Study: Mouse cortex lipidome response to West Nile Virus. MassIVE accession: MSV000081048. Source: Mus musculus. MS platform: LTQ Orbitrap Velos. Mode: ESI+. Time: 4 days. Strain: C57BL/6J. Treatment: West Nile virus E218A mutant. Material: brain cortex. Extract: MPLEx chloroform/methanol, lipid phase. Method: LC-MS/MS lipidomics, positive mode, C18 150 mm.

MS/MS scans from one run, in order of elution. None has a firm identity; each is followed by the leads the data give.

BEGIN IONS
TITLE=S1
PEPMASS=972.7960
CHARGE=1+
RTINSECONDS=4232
341.2853 214
627.5568 999 C38H75O6+
629.6112 43
651.5383 552 C46H69NO+•
671.4971 180
955.8344 382
END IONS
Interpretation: Best ion formula, uncertain: C63H106NO6+. A better scan would help confirm this.

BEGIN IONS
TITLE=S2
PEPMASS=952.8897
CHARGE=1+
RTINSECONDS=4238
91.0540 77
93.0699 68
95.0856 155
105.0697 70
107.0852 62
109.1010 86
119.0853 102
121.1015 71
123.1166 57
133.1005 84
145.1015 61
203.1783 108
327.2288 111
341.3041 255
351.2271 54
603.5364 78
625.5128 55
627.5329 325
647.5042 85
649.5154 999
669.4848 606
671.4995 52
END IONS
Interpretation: Low-mass fragments fit 145.1015 C11H13+, 133.1005 C10H13+, 123.1166 C9H15+, 121.1015 C9H13+, 119.0853 C9H11+, 109.1010 C8H13+, 107.0852 C8H11+, 105.0697 C8H9+, 95.0856 C7H11+, 93.0699 C7H9+, 91.0540 C7H7+.

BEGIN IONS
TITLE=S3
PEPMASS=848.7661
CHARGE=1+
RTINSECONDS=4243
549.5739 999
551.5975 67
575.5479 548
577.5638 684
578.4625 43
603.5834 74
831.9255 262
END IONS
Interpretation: Composition C53H102NO6+; not identified further. A better scan would help confirm this.
